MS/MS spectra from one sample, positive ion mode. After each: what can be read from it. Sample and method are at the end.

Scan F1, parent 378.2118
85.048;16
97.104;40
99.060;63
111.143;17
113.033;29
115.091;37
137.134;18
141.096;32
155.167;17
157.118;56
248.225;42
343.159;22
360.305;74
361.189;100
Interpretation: Best ion formula, uncertain: C17H32NO8+. This scan alone may not settle the call. Eluted at 234 s.

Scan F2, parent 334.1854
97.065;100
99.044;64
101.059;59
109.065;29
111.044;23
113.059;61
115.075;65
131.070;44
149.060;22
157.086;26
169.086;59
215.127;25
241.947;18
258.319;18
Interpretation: Likely formula C15H24O7 ([M+NH4]+, ion C15H28NO7+). This scan alone may not settle the call. Estimated probability 0.75. Eluted at 236 s.
Peak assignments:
- m/z 215.127 C11H19O4+
- m/z 169.086 C9H13O3+
- m/z 157.086 C8H13O3+
- m/z 149.060 C9H9O2+
- m/z 131.070 C6H11O3+
- m/z 115.075 C6H11O2+
- m/z 113.059 C6H9O2+
- m/z 111.044 C6H7O2+
- m/z 109.065 C7H9O+
- m/z 101.059 C5H9O2+
- m/z 99.044 C5H7O2+
- m/z 97.065 C6H9O+

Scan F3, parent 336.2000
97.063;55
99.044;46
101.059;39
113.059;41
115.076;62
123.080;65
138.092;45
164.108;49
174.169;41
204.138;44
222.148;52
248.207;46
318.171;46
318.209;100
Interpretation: Best ion formula, uncertain: C15H30NO7+. The call may need more than this one scan. Eluted at 238 s.

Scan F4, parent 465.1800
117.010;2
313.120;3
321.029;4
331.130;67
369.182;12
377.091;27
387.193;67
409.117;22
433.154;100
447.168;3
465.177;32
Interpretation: Precursor loses CH4O to 433.154, C4H8 to 409.117. Eluted at 239 s.

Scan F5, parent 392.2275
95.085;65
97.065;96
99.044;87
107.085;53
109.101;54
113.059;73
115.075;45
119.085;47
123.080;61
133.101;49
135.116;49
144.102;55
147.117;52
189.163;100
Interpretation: Best ion formula, uncertain: C18H34NO8+. This scan alone may not settle the call. Estimated probability 0.80. Eluted at 240 s.
Peak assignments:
- m/z 189.163 C14H21+
- m/z 147.117 C11H15+
- m/z 135.116 C10H15+
- m/z 133.101 C10H13+
- m/z 123.080 C8H11O+
- m/z 119.085 C9H11+
- m/z 115.075 C6H11O2+
- m/z 113.059 C6H9O2+
- m/z 109.101 C8H13+
- m/z 107.085 C8H11+
- m/z 99.044 C5H7O2+
- m/z 97.065 C6H9O+
- m/z 95.085 C7H11+

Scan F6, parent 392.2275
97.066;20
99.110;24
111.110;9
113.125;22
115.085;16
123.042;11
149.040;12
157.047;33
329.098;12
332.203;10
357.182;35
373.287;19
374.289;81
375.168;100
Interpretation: Best ion formula, uncertain: C18H34NO8+. This scan alone may not settle the call. Eluted at 242 s.

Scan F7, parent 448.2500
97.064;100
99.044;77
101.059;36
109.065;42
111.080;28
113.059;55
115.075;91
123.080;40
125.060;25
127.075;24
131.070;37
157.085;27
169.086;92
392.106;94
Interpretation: Low-mass fragments fit 131.070 C6H11O3+, 127.075 C7H11O2+, 125.060 C7H9O2+, 123.080 C8H11O+, 109.065 C7H9O+, 101.059 C5H9O2+, 99.044 C5H7O2+. Eluted at 243 s.

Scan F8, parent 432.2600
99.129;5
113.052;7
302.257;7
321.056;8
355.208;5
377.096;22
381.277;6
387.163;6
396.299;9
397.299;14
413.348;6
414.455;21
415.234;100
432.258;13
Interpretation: Best ion formula, uncertain: C21H38NO8+. This scan alone may not settle the call. Estimated probability 0.71. Eluted at 244 s.
Peak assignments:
- m/z 432.258 precursor
- m/z 415.234 C21H35O8+ (loss of NH3)

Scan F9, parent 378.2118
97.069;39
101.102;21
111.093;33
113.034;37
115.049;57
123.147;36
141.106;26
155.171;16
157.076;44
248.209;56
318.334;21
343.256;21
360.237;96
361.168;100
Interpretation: Best ion formula, uncertain: C17H32NO8+. This scan alone may not settle the call. Some main peaks are unassigned, so the spectrum may be mixed. Eluted at 246 s.

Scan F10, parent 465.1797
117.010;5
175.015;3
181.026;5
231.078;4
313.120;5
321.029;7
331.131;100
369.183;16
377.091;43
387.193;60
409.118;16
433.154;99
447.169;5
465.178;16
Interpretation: Precursor loses CH4O to 433.154, C4H8 to 409.118. Candidate ion formulas, none certain: C20H35O8P2+ (score 0.52, explains 100%). If right, neutral C20H34O8P2, [M+H]+. Assuming C20H35O8P2+: fragment formulas: 447.169 C20H33O7P2+, 433.154 C19H31O7P2+, 409.118 C16H27O8P2+, 377.091 C15H23O7P2+, 369.183 C19H30O5P+, 321.029 C11H15O7P2+, 313.120 C15H22O5P+, 181.026 C5H10O5P+. Eluted at 246 s.

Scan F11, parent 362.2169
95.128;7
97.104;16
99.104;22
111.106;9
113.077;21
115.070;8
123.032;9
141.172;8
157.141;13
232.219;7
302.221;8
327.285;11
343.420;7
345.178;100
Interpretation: The ion is C17H32NO7+. This scan alone may not settle the call. Eluted at 247 s.

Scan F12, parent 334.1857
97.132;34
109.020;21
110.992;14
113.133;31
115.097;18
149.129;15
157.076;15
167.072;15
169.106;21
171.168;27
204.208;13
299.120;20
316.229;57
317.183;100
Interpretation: Low-mass fragments fit 157.076 C10H9N2+, 149.129 C6H17N2O2+, 115.097 C4H11N4+, 113.133 C8H17+. Eluted at 249 s.

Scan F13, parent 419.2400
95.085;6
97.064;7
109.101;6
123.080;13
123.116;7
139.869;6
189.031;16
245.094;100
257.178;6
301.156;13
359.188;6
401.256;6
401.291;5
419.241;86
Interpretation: Low-mass fragments fit 123.116 C9H15+, 123.080 C8H11O+, 109.101 C8H13+, 95.085 C7H11+. Eluted at 253 s.

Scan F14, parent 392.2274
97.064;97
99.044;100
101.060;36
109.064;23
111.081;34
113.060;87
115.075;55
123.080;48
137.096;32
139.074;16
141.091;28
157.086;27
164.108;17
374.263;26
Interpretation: Best ion formula, uncertain: C18H34NO8+. Estimated probability 0.64. Eluted at 253 s.
Peak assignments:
- m/z 157.086 C8H13O3+
- m/z 141.091 C8H13O2+
- m/z 139.074 C8H11O2+
- m/z 137.096 C9H13O+
- m/z 123.080 C8H11O+
- m/z 115.075 C6H11O2+
- m/z 113.060 C6H9O2+
- m/z 111.081 C7H11O+
- m/z 109.064 C7H9O+
- m/z 101.060 C5H9O2+
- m/z 99.044 C5H7O2+
- m/z 97.064 C6H9O+

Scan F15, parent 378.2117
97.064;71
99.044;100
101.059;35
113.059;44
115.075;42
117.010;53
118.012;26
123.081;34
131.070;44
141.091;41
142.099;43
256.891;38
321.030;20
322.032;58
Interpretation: Best ion formula, uncertain: C17H32NO8+. This scan alone may not settle the call. Estimated probability 0.81. Eluted at 257 s.
Peak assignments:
- m/z 141.091 C8H13O2+
- m/z 131.070 C6H11O3+
- m/z 123.081 C8H11O+
- m/z 115.075 C6H11O2+
- m/z 113.059 C6H9O2+
- m/z 101.059 C5H9O2+
- m/z 99.044 C5H7O2+
- m/z 97.064 C6H9O+

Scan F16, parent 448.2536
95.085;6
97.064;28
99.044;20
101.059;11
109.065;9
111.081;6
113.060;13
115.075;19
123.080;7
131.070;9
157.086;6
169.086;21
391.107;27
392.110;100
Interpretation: Low-mass fragments fit 157.086 C8H13O3+, 131.070 C6H11O3+, 123.080 C8H11O+, 115.075 C6H11O2+, 113.060 C6H9O2+, 111.081 C7H11O+, 109.065 C7H9O+, 95.085 C7H11+. Eluted at 258 s.

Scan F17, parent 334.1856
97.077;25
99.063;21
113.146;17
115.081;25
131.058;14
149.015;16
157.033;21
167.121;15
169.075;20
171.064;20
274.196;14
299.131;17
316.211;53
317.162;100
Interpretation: The ion is C15H28NO7+. This scan alone may not settle the call. Eluted at 260 s.

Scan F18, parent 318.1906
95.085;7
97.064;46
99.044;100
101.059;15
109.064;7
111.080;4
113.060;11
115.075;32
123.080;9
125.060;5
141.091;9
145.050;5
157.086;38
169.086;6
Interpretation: Likely formula C15H24O6 ([M+NH4]+, ion C15H28NO6+). Estimated probability 0.88. Eluted at 260 s.
Candidates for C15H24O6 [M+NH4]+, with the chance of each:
- CC=COC1C(C2COC(C)(C)O2)OC2OC(C)(C)OC21: 0.11
- not listed: 0.89
Peak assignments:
- m/z 169.086 C9H13O3+
- m/z 157.086 C8H13O3+
- m/z 145.050 C6H9O4+
- m/z 141.091 C8H13O2+
- m/z 125.060 C7H9O2+
- m/z 123.080 C8H11O+
- m/z 115.075 C6H11O2+
- m/z 113.060 C6H9O2+
- m/z 111.080 C7H11O+
- m/z 109.064 C7H9O+
- m/z 101.059 C5H9O2+
- m/z 99.044 C5H7O2+
- m/z 97.064 C6H9O+
- m/z 95.085 C7H11+

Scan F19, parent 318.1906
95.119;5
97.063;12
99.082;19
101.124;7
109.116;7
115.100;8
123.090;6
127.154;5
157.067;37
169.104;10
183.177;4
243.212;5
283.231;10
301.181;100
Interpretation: The ion is C15H28NO6+. This scan alone may not settle the call. Some main peaks are unassigned, so the spectrum may be mixed. Eluted at 260 s.

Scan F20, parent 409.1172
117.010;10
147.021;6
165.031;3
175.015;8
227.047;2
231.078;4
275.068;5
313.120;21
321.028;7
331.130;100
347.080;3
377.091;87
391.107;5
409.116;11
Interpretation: Reads as metal adduct ion. Estimated probability 0.80. Eluted at 261 s.

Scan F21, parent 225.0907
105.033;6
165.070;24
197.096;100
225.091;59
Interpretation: Tentatively methyl 2-hydroxy-2,2-diphenylacetate, COC(=O)C(O)(c1ccccc1)c1ccccc1 (C15H14O3, [M+H-H2O]+). Estimated probability 0.69. Eluted at 264 s.
Candidates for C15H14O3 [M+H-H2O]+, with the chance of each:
- methyl 2-hydroxy-2,2-diphenylacetate, COC(=O)C(O)(c1ccccc1)c1ccccc1: 0.69
- not listed: 0.31
Peak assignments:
- m/z 225.091 precursor
- m/z 197.096 C14H13O+ (loss of CO)
- m/z 165.070 C13H9+ (loss of C2H4O2)
- m/z 105.033 C7H5O+

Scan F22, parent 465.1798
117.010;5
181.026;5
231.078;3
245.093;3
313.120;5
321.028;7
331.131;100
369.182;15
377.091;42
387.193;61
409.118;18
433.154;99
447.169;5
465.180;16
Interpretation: Precursor loses CH4O to 433.154, C4H8 to 409.118. Candidate ion formulas, none certain: C20H35O8P2+ (score 0.52, explains 100%). If right, neutral C20H34O8P2, [M+H]+. Assuming C20H35O8P2+: assigned ions: 447.169 C20H33O7P2+, 433.154 C19H31O7P2+, 409.118 C16H27O8P2+, 377.091 C15H23O7P2+, 369.182 C19H30O5P+, 321.028 C11H15O7P2+, 313.120 C15H22O5P+, 181.026 C5H10O5P+. Eluted at 266 s.

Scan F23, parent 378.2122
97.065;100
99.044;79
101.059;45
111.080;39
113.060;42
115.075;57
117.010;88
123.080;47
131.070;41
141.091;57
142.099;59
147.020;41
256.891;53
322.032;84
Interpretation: Best ion formula, uncertain: C17H32NO8+. This scan alone may not settle the call. Estimated probability 0.80. Eluted at 267 s.
Peak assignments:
- m/z 141.091 C8H13O2+
- m/z 131.070 C6H11O3+
- m/z 123.080 C8H11O+
- m/z 115.075 C6H11O2+
- m/z 113.060 C6H9O2+
- m/z 111.080 C7H11O+
- m/z 101.059 C5H9O2+
- m/z 99.044 C5H7O2+
- m/z 97.065 C6H9O+

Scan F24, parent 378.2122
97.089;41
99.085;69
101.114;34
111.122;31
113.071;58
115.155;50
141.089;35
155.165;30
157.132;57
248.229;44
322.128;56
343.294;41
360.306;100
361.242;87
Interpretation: Low-mass fragments fit 113.071 C5H9N2O+. Eluted at 267 s.

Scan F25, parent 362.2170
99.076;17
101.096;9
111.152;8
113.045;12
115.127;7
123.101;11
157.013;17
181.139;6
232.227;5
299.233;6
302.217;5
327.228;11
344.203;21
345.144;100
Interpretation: The ion is C17H32NO7+. This scan alone may not settle the call. Some main peaks are unassigned, so the spectrum may be mixed. Eluted at 267 s.

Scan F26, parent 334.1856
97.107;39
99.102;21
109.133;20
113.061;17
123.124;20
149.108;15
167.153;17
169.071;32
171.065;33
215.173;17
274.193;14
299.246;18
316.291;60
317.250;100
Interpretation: The ion is C15H28NO7+. This scan alone may not settle the call. Some main peaks are unassigned, so the spectrum may be mixed. Eluted at 271 s.

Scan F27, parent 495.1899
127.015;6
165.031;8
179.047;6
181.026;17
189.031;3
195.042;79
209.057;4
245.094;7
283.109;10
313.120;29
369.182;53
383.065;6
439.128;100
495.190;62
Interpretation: Precursor loses C4H8 to 439.128. Candidate ion formulas, none certain: C21H37O9P2+ (score 0.78, explains 100%). If right, neutral C21H36O9P2, [M+H]+. Assuming C21H37O9P2+: fragments: 439.128 C17H29O9P2+, 383.065 C13H21O9P2+, 369.182 C19H30O5P+, 313.120 C15H22O5P+, 283.109 C14H20O4P+, 245.094 C11H18O4P+, 209.057 C7H14O5P+, 195.042 C6H12O5P+, 181.026 C5H10O5P+, 179.047 C6H12O4P+, 165.031 C5H10O4P+, 127.015 C2H8O4P+. Eluted at 273 s.

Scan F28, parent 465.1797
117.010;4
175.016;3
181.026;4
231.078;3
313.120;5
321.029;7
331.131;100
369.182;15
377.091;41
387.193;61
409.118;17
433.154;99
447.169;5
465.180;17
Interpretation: Precursor loses CH4O to 433.154, C4H8 to 409.118. Candidate ion formulas, none certain: C20H35O8P2+ (score 0.54, explains 100%). If right, neutral C20H34O8P2, [M+H]+. Assuming C20H35O8P2+: fragment formulas: 447.169 C20H33O7P2+, 433.154 C19H31O7P2+, 409.118 C16H27O8P2+, 377.091 C15H23O7P2+, 369.182 C19H30O5P+, 321.029 C11H15O7P2+, 313.120 C15H22O5P+, 181.026 C5H10O5P+. Eluted at 275 s.

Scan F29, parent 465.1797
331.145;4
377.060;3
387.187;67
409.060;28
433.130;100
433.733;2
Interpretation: Candidate ion formulas, none certain: C29H25N2O4+ (score 0.36, explains 58%). Eluted at 275 s.

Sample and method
Acquired on: LTQ Velos ETD
Study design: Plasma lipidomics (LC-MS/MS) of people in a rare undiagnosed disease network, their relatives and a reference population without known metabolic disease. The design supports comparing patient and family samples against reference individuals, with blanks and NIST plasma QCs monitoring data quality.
Method: LC-MS/MS lipidomics positive mode
Run type: pooled QC
Dataset: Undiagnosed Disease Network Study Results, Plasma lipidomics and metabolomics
